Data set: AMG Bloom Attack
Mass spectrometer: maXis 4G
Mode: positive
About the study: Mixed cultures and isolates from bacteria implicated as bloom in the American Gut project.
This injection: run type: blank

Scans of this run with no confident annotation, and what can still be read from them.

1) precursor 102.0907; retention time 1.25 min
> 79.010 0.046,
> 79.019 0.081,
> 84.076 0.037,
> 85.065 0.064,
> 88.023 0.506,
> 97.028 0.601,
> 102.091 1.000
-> Tentative composition C5H12NO+. This scan alone may not settle the call. Some main peaks are unassigned, so the spectrum may be mixed.

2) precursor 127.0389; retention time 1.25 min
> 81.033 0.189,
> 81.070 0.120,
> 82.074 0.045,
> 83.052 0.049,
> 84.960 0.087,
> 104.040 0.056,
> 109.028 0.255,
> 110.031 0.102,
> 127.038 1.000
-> Ion formula C6H7O3+; adduct and structure open. This scan alone may not settle the call.

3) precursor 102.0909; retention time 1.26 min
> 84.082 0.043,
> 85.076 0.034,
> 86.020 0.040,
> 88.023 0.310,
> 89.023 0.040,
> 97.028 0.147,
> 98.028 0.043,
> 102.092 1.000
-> Tentative composition C5H12NO+. This scan alone may not settle the call.

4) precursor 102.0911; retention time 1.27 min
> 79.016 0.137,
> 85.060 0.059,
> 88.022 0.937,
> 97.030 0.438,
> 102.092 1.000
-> Tentative composition C5H12NO+. This scan alone may not settle the call. Some main peaks are unassigned, so the spectrum may be mixed.

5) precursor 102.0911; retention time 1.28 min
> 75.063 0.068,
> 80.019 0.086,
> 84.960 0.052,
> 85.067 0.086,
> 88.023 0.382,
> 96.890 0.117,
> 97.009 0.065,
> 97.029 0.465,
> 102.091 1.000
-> Tentative composition C5H12NO+. This scan alone may not settle the call.

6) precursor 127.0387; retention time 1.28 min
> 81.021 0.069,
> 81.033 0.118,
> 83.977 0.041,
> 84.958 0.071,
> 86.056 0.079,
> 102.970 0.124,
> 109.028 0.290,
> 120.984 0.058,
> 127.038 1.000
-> Ion formula C6H7O3+; adduct and structure open.

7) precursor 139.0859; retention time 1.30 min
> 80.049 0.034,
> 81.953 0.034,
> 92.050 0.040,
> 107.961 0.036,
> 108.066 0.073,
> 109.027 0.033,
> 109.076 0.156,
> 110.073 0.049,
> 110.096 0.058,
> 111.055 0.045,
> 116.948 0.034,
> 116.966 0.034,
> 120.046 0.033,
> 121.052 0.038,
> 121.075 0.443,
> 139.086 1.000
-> Tentative composition C7H11N2O+.
Annotated peaks: 80.049: C5H6N+ (C2H5NO lost) | 92.050: C6H6N+ (CH5NO lost) | 109.076: C6H9N2+ (CH2O lost) | 111.055: C5H7N2O+ (C2H4 lost) | 121.075: C7H9N2+ (H2O lost) | 139.086: precursor

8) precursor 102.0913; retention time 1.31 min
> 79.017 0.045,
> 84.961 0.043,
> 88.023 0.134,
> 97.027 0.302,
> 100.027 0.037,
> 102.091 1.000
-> Tentative composition C5H12NO+. This scan alone may not settle the call.

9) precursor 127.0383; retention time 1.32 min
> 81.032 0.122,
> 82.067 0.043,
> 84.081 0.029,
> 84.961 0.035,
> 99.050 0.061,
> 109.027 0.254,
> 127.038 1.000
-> Precursor loses H2O to 109.027, CH2O2 to 81.032.

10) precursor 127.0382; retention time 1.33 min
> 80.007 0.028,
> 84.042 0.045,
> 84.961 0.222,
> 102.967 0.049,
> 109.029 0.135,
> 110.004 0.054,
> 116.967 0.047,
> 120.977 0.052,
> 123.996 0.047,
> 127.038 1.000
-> Tentative composition C6H7O3+.

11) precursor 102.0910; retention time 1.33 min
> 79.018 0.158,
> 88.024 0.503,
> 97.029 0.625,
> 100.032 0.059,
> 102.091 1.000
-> Tentative composition C5H12NO+. Some main peaks are unassigned, so the spectrum may be mixed.

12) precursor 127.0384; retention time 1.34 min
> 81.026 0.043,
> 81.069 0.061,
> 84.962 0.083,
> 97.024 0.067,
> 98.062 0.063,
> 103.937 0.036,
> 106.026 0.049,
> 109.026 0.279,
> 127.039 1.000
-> Ion formula C6H7O3+; adduct and structure open. This scan alone may not settle the call.

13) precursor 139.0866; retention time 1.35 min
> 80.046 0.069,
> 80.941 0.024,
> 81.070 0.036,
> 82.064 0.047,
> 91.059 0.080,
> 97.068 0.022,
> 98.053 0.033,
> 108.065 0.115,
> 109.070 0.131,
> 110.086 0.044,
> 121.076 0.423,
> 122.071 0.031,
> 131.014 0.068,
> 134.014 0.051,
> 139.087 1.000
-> Likely formula C7H10N2O ([M+H]+, ion C7H11N2O+).

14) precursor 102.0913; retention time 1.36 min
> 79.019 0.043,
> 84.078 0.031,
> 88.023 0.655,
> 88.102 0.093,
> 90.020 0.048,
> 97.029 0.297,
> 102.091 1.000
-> Tentative composition C5H12NO+. This scan alone may not settle the call.

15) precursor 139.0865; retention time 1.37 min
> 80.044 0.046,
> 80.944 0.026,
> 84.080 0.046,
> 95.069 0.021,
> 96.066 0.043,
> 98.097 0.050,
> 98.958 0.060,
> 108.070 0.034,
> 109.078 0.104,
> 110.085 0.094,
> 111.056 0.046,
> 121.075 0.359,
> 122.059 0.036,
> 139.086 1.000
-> Likely formula C7H10N2O ([M+H]+, ion C7H11N2O+). This scan alone may not settle the call.
Annotated peaks: 84.080: C5H10N+ (C2HNO lost) | 111.056: C5H7N2O+ (C2H4 lost) | 121.075: C7H9N2+ (H2O lost) | 122.059: C7H8NO+ (NH3 lost) | 139.086: precursor

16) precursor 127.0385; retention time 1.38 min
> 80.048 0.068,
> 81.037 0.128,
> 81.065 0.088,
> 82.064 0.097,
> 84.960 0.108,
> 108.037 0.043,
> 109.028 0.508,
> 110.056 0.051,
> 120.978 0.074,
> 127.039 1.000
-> Ion formula C6H7O3+; adduct and structure open. This scan alone may not settle the call.

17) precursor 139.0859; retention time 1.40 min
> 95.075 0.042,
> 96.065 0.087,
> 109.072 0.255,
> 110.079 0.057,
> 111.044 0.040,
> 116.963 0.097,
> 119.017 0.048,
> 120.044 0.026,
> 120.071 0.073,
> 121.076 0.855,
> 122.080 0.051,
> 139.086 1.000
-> Ion formula C7H11N2O+; adduct and structure open. This scan alone may not settle the call.
Annotated peaks: 121.076: C7H9N2+ (H2O lost) | 139.086: precursor

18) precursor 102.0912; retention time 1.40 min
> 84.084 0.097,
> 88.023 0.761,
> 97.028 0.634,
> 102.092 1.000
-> Tentative composition C5H12NO+. Some main peaks are unassigned, so the spectrum may be mixed.

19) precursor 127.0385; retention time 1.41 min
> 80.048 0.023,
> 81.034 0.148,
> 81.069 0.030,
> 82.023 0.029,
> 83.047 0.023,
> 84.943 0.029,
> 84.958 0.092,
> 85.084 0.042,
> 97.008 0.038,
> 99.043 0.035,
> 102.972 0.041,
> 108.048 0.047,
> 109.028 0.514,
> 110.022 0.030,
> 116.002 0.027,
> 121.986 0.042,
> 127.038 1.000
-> Ion formula C6H7O3+; adduct and structure open. This scan alone may not settle the call.
Annotated peaks: 81.034: C5H5O+ (CH2O2 lost) | 99.043: C5H7O2+ (CO lost) | 109.028: C6H5O2+ (H2O lost) | 127.038: precursor
